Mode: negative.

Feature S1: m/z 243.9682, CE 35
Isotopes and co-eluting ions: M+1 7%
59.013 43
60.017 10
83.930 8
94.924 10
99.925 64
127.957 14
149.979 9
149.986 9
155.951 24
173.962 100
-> Reads as inorganic or metal-containing ion. tR 148 s.

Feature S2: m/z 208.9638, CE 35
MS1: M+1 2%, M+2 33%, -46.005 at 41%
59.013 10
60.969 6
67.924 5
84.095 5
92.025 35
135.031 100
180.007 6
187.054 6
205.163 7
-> Not annotated. tR 160 s.

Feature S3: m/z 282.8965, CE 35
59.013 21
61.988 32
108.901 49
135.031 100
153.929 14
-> Not annotated. The spectrum may be mixed. tR 164 s.

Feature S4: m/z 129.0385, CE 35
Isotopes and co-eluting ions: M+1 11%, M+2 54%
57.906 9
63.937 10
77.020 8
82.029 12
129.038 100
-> Ion formula C5H6NO3-; adduct and structure open. The selected precursor is its M+1 isotope peak. tR 169 s.

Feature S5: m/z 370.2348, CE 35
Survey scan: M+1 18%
59.013 7 C2H3O2-
81.034 5 C5H5O-
83.050 35 C5H7O-
87.008 5 C3H3O3-
100.076 5 C5H10NO-
128.035 20 C5H6NO3-
130.087 16 C6H12NO2-
146.045 8 C5H8NO4-
243.170 8 C12H23N2O3- (loss of C6H9NO2)
370.234 100 C18H32N3O5- (precursor)
-> Ion formula probably C18H32N3O5-. tR 169 s.
Possible structures for C18H33N3O5 [M-H]- (probability): 6-[bis(2-morpholin-4-ylethyl)amino]-6-oxohexanoic acid, O=C(O)CCCCC(=O)N(CCN1CCOCC1)CCN1CCOCC1 (0.13); CC(C)CC(NC(=O)C(NC(=O)CN1CCOCC1)C(C)(C)C)C(=O)O (0.03); other (0.84)

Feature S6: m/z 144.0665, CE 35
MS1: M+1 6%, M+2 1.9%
69.084 11
82.029 100 C4H4NO- (loss of C2H6O2)
83.050 57 C5H7O- (loss of CH3NO2)
85.112 14
87.098 12
100.076 22 C5H10NO- (loss of CO2)
126.116 13
144.066 17 C6H10NO3- (precursor)
-> Ion formula probably C6H10NO3-. tR 171 s.
Possible structures for C6H11NO3 [M-H]- (probability): adipamic acid, NC(=O)CCCCC(=O)O (0.09); 4-amino-5-oxohexanoic acid, CC(=O)C(N)CCC(=O)O (0.05); other (0.86)

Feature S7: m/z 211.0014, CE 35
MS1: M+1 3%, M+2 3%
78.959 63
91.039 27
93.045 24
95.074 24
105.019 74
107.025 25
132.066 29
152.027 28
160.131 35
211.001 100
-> Ion formula C5H8O7P-; adduct and structure open. A better scan would help confirm this. tR 171 s.

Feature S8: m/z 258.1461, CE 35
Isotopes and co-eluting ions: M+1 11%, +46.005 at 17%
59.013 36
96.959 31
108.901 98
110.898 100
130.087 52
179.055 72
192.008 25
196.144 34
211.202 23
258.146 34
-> Ion formula C11H20N3O4-; adduct and structure open. A better scan would help confirm this. Much of the strong signal is not assigned to this ion. tR 171 s.

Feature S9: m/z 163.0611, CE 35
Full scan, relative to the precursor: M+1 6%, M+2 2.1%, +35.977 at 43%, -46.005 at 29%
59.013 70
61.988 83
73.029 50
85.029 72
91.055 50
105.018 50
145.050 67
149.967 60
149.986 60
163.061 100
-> Ion formula C6H11O5-; adduct and structure open. Much of the strong signal is not assigned to this ion. tR 171 s.

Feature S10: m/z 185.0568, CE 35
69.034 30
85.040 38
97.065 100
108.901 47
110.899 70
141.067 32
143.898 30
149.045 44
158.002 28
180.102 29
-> Likely formula C7H10N2O4 ([M-H]-, ion C7H9N2O4-). Much of the strong signal is not assigned to this ion. The spectrum may be mixed. tR 173 s.

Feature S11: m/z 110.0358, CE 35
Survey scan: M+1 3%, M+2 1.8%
51.707 4
52.473 3
55.496 4
57.658 4
65.014 4 C3HN2- (loss of CH3NO)
67.030 100 C3H3N2- (loss of HNCO)
68.452 4
80.400 4
110.036 47 C4H4N3O- (precursor)
-> Likely formula C4H5N3O ([M-H]-, ion C4H4N3O-). tR 174 s.
Possible structures for C4H5N3O [M-H]- (probability): Cytosine, N=c1ccnc(O)[nH]1 (0.15); Isocytosine, Nc1nc(=O)cc[nH]1 (0.08); other (0.77)

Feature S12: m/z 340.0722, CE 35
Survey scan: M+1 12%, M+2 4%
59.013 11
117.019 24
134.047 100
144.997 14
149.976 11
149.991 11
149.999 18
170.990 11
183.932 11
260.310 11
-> No annotation. tR 175 s.

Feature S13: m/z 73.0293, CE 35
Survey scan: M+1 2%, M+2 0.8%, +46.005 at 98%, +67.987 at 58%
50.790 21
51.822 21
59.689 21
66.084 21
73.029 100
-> Ion formula probably C3H5O2-. May be an in-source fragment. tR 178 s.

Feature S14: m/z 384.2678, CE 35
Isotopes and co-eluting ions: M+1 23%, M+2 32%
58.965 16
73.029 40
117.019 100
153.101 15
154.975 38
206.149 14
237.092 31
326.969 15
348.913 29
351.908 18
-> Not annotated. tR 180 s.

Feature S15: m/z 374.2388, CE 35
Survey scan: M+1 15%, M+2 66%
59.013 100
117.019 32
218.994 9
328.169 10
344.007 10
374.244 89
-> Unassigned. tR 180 s.

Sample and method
Source: Vibrio cholerae
MS platform: Thermo Fusion Orbitrap
Method: hilic neg
Material: bacterial cells
Strain: N16961 background
Run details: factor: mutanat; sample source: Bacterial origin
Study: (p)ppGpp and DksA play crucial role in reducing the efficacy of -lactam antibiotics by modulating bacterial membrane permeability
